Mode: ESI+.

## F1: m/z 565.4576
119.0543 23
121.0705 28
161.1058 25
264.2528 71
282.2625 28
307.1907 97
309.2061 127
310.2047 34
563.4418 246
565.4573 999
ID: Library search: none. Tentative formulas, best first: C33H61N2O5+ (score 0.09, explains 50%). Retention time: 678 s.

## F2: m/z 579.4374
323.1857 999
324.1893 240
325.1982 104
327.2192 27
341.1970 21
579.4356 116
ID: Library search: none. Tentative formulas, best first: C33H59N2O6+ (score 0.18, explains 42%). Retention time: 642 s.

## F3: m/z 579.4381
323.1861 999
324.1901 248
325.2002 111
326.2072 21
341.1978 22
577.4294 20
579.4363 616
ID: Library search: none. Tentative formulas, best first: C33H59N2O6+ (score 0.25, explains 56%). Retention time: 631 s.

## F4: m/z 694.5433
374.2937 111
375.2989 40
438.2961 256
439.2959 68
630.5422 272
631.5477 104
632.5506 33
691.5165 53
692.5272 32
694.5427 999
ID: Likely inorganic or metal-containing ion. A better scan would help confirm this. Confidence 0.78. Retention time: 636 s.

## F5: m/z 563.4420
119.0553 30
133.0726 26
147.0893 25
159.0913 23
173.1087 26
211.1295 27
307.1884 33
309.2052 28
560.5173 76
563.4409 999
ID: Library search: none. No confident formula. Small ions: 159.0913 C10H11N2+. Commonly read as 159.0913 (tryptophan immonium), though other structures fit. Retention time: 684 s.

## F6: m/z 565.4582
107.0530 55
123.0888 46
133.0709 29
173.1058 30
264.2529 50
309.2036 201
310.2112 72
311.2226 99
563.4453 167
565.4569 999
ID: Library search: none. No confident formula. Retention time: 673 s.

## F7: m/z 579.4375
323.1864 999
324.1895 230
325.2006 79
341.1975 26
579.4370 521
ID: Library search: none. Tentative formulas, best first: C33H59N2O6+ (score 0.31, explains 63%). Retention time: 633 s.

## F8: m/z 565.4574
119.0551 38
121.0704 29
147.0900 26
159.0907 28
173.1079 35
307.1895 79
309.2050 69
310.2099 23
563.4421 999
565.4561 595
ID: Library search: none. Tentative formulas, best first: C33H61N2O5+ (score 0.16, explains 56%). Retention time: 681 s.

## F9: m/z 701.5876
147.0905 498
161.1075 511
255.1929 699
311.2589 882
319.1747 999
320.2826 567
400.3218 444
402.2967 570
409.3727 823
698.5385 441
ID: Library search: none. No confident formula. Small ions: 161.1075 C10H13N2+. Retention time: 637 s.

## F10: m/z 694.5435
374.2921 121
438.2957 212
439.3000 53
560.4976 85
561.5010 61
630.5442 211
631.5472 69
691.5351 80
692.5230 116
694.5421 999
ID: Likely inorganic or metal-containing ion. A better scan would help confirm this. Confidence 0.78. Retention time: 634 s.

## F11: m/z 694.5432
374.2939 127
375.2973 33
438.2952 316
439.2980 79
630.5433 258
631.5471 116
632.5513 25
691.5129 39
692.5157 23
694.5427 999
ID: Likely inorganic or metal-containing ion. A better scan would help confirm this. Confidence 0.75. Retention time: 641 s.

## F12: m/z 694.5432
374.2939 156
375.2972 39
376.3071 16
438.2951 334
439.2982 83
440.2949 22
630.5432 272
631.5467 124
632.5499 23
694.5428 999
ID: Likely inorganic or metal-containing ion. A better scan would help confirm this. Confidence 0.76. Retention time: 642 s.

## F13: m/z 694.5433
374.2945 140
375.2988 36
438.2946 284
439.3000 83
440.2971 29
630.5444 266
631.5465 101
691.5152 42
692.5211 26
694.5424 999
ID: Likely inorganic or metal-containing ion. A better scan would help confirm this. Confidence 0.78. Retention time: 638 s.

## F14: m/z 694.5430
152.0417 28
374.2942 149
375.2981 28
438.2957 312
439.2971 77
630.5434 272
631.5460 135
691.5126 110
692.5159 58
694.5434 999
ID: Likely inorganic or metal-containing ion. A better scan would help confirm this. Confidence 0.78. Retention time: 639 s.

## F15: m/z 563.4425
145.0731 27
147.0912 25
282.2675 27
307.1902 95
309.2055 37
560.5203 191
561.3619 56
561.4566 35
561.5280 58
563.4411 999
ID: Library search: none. No confident formula. Small ions: 147.0912 C9H11N2+. Retention time: 664 s.

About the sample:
Sample origin: Sarcophyton glaucum
Instrument: maXis
Sample metadata: latitude and longitude as deposited: 6.98 N, 134.22 E; genotype: clade F; extract: dichloromethane-methanol (1:1); method: C18 reverse phase, ESI positive, maXis; material: soft coral tissue, dried
Study: Sarcophyton coral samples from Palau
Repository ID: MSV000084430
